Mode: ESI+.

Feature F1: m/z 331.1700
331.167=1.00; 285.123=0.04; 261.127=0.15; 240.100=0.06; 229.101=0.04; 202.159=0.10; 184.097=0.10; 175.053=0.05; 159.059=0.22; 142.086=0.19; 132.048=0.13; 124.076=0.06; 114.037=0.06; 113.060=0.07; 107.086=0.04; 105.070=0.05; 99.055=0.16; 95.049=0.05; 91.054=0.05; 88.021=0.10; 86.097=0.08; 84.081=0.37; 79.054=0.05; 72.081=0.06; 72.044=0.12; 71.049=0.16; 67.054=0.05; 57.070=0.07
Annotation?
Small ions: 142.086 C7H12NO2+, 124.076 C7H10NO+, 107.086 C8H11+, 105.070 C8H9+, 99.055 C4H7N2O+, 91.054 C7H7+, 86.097 C5H12N+, 84.081 C5H10N+, 79.054 C6H7+, 72.081 C4H10N+, 72.044 C3H6NO+, 71.049 C4H7O+, 67.054 C5H7+, 57.070 C4H9+. Formula candidates: C15H27N2O4S+, score 0.30. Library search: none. Eluted at 4.2 min.

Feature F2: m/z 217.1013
217.099=0.16 C9H17N2O2S+ (precursor); 189.126=0.03; 171.117=0.05; 149.074=0.03; 143.085=0.03; 140.071=0.70 C7H10NO2+ (C2H7NS lost); 132.048=0.06 C5H10NOS+ (C4H7NO lost); 129.037=0.05 C6H9OS+ (C3H8N2O lost); 121.065=0.04 C8H9O+ (CH8N2OS lost); 119.085=0.03; 114.037=0.05 C5H8NS+; 105.070=0.03; 98.060=0.31 C5H8NO+; 91.054=0.03; 86.060=0.04; 72.045=0.03; 69.034=1.00 C4H5O+
What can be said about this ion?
Ion C9H17N2O2S+, likely [M+H]+ of C9H16N2O2S; structure open. Eluted at 4.5 min.

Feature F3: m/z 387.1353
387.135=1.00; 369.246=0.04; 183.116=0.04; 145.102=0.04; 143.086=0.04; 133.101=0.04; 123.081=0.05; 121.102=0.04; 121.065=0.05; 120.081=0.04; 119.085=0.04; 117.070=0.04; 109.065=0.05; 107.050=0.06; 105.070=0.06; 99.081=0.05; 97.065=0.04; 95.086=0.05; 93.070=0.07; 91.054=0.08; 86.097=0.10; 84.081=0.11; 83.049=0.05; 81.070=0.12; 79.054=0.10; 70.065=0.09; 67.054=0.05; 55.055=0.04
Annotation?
Formula candidates: C23H19N2O4+, score 0.59. If right, neutral C23H18N2O4, [M+H]+. If C23H19N2O4+: main product ions: 145.102 C11H13+, 143.086 C11H11+, 123.081 C8H11O+, 121.065 C8H9O+, 120.081 C8H10N+, 119.085 C9H11+, 117.070 C9H9+, 109.065 C7H9O+, 107.050 C7H7O+, 105.070 C8H9+, 97.065 C6H9O+, 95.086 C7H11+, 93.070 C7H9+, 91.054 C7H7+, 84.081 C5H10N+, 83.049 C5H7O+, 81.070 C6H9+, 79.054 C6H7+, 70.065 C4H8N+, 67.054 C5H7+, 55.055 C4H7+. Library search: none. Eluted at 4.7 min.

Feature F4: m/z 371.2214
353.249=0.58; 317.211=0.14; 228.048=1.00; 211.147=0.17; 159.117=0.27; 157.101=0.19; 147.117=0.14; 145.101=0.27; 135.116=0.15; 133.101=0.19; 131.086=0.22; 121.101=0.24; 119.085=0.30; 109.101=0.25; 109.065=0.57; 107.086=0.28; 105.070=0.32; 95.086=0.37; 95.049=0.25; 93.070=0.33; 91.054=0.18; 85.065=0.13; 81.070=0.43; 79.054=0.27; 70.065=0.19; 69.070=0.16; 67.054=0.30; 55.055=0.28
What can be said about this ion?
Small ions: 159.117 C12H15+, 157.101 C12H13+, 147.117 C11H15+, 145.101 C11H13+, 135.116 C10H15+, 133.101 C10H13+, 131.086 C10H11+, 121.101 C9H13+, 119.085 C9H11+, 109.101 C8H13+, 109.065 C7H9O+, 107.086 C8H11+, 105.070 C8H9+, 95.086 C7H11+, 95.049 C6H7O+, 93.070 C7H9+, 91.054 C7H7+, 85.065 C5H9O+, 81.070 C6H9+, 79.054 C6H7+, 70.065 C4H8N+, 69.070 C5H9+, 67.054 C5H7+, 55.055 C4H7+. No confident formula. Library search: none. Eluted at 5.4 min.

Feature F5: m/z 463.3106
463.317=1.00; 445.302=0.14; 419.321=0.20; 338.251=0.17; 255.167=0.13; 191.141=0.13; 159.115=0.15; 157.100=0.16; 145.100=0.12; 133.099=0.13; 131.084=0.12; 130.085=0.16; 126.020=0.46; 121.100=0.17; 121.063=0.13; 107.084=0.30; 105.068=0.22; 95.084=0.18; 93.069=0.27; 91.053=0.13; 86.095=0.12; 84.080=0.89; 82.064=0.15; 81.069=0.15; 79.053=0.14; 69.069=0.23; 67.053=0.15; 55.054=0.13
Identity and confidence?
Neutral losses: CO2 to 419.321. Small ions: 55.054 C4H7+. No confident formula. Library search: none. Eluted at 5.4 min.

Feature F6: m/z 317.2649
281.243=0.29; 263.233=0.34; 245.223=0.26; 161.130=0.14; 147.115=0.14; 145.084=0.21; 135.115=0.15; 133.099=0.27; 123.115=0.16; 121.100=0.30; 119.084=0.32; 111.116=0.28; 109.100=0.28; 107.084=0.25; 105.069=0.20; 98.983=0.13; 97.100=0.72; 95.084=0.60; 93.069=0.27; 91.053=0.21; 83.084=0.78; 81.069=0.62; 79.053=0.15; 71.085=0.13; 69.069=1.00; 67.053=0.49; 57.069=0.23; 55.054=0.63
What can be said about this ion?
Neutral losses: 2 H2O to 281.243, 3 H2O to 263.233. Small ions: 57.069 C4H9+, 55.054 C4H7+. No confident formula. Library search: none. Eluted at 6.1 min.

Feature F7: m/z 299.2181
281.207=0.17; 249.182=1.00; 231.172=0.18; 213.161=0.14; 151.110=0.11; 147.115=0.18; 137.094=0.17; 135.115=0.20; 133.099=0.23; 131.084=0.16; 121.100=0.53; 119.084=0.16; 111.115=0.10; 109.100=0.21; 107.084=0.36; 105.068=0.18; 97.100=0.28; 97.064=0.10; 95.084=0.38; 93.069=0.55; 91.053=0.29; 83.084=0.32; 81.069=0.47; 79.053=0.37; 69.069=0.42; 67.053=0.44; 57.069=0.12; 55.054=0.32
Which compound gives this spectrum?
Neutral losses: H2O to 281.207. Small ions: 57.069 C4H9+, 55.054 C4H7+. No confident formula. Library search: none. Eluted at 6.2 min.

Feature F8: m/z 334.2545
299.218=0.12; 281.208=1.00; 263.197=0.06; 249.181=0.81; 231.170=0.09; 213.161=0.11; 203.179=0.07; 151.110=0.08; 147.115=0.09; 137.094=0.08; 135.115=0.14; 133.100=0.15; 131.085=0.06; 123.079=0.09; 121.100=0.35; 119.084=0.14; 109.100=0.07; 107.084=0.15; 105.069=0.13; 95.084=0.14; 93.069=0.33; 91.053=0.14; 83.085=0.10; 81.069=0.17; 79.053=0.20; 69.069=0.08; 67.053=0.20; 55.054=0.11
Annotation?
Neutral losses: H2O + NH3 to 299.218. Small ions: 55.054 C4H7+. No confident formula. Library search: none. Eluted at 6.2 min.

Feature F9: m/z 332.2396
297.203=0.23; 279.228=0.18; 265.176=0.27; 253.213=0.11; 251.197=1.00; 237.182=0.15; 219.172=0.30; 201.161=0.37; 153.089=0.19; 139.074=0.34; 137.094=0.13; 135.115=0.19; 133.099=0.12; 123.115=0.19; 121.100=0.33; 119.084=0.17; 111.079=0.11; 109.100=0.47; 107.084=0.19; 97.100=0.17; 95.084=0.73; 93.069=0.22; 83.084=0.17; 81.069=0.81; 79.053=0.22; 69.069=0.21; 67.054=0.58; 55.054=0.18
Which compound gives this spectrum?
Small ions: 55.054 C4H7+. No confident formula. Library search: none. Eluted at 6.3 min.

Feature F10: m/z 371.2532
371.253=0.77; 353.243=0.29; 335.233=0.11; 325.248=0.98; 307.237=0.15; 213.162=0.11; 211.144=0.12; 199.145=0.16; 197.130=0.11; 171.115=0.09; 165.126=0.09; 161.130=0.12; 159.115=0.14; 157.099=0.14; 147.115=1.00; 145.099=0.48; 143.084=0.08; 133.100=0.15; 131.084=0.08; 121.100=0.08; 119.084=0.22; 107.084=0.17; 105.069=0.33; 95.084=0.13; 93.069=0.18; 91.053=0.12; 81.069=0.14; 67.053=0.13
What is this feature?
Neutral losses: H2O to 353.243, CH2O2 to 325.248, CH2O2 + H2O to 307.237. No confident formula. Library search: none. Eluted at 6.4 min.

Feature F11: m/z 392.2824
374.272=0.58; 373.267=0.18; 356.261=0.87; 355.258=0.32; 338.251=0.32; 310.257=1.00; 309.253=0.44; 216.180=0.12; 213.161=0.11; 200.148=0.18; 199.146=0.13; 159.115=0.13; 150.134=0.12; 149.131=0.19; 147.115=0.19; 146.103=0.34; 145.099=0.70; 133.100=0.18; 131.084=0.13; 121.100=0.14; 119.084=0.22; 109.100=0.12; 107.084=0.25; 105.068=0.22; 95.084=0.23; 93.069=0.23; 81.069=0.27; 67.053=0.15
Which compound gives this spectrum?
Neutral losses: H2O to 374.272, 2 H2O to 356.261, 3 H2O to 338.251. No confident formula. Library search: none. Eluted at 6.4 min.

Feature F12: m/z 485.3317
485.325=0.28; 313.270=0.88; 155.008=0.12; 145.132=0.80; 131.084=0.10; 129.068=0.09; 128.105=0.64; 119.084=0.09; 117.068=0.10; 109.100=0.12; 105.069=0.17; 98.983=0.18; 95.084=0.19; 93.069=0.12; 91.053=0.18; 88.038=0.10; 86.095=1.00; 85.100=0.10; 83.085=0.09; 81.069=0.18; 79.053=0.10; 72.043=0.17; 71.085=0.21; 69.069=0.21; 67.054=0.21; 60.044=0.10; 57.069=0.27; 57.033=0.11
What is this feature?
Small ions: 67.054 C5H7+, 60.044 C2H6NO+, 57.069 C4H9+, 57.033 C3H5O+. No confident formula. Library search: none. Eluted at 6.6 min.

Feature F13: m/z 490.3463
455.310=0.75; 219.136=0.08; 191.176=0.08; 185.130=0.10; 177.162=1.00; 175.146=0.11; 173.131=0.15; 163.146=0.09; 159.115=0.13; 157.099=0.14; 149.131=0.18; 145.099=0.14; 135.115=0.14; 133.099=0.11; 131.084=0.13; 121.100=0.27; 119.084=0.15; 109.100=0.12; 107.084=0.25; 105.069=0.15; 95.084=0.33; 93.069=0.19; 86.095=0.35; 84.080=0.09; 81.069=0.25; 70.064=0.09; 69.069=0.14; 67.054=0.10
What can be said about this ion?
Neutral losses: H2O + NH3 to 455.310. Small ions: 67.054 C5H7+. No confident formula. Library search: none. Eluted at 6.7 min.

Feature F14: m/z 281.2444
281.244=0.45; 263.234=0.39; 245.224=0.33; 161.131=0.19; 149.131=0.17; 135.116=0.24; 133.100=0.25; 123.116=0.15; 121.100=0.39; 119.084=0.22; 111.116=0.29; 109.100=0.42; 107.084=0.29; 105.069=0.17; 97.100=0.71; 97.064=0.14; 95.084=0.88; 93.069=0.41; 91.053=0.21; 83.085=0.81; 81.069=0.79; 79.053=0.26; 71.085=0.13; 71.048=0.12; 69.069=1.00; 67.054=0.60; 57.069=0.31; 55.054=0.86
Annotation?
Neutral losses: H2O to 263.234, 2 H2O to 245.224. Small ions: 57.069 C4H9+, 55.054 C4H7+. No confident formula. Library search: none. Eluted at 6.9 min.

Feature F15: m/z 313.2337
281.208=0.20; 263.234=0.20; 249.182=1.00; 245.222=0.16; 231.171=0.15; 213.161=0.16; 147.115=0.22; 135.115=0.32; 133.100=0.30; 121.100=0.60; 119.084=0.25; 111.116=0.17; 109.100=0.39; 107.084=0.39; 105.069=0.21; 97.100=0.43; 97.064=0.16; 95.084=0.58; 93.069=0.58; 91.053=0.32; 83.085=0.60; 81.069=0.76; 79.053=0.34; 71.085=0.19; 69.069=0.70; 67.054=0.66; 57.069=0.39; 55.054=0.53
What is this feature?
Neutral losses: CH4O to 281.208. Small ions: 57.069 C4H9+, 55.054 C4H7+. No confident formula. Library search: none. Eluted at 6.9 min.

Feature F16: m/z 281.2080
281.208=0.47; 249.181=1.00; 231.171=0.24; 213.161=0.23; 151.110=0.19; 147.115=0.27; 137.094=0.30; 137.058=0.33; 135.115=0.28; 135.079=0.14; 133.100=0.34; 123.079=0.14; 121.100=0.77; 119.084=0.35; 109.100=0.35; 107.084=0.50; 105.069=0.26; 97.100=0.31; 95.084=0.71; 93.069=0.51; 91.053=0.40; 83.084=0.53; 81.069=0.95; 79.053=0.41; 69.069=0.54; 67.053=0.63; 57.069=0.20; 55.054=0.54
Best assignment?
Neutral losses: CH4O to 249.181. Small ions: 57.069 C4H9+, 55.054 C4H7+. No confident formula. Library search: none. Eluted at 6.9 min.

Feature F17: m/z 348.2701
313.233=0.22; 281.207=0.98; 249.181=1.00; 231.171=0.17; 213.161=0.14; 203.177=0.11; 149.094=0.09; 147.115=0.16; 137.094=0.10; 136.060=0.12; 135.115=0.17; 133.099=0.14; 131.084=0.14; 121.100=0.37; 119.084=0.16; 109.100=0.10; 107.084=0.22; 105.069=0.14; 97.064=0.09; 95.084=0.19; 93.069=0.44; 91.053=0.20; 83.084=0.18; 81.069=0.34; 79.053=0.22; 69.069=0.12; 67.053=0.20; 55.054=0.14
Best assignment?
Neutral losses: H2O + NH3 to 313.233. Small ions: 55.054 C4H7+. No confident formula. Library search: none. Eluted at 6.9 min.

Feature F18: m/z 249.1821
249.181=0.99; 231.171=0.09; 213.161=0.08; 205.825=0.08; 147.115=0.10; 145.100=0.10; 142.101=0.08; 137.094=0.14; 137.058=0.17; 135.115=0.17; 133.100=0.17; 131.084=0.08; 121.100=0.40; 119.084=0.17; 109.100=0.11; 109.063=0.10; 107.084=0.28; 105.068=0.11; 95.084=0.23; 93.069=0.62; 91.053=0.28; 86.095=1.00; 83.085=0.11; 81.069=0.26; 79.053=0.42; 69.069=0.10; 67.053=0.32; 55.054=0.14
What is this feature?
Ion formula probably C11H25N2O4+. This spectrum alone may not be enough to confirm it. Eluted at 6.9 min.

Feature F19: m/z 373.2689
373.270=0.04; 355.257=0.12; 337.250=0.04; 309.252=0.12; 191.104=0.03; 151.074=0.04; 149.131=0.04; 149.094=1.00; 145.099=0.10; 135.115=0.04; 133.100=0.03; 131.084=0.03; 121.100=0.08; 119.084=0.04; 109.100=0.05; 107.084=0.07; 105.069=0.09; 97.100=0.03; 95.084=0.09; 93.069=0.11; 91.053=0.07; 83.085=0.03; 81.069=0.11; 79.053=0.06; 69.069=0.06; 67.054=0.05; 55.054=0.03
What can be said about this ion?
Neutral losses: H2O to 355.257, CH2O2 + H2O to 309.252. No confident formula. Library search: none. Eluted at 7.3 min.

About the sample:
Species: Mus musculus
Acquired on: Q Exactive
Method: Q Exactive
Material: feces
Strain: C57BL/6J
Study: Hyperglycemic Gut Antibiotic Resilience
Accession: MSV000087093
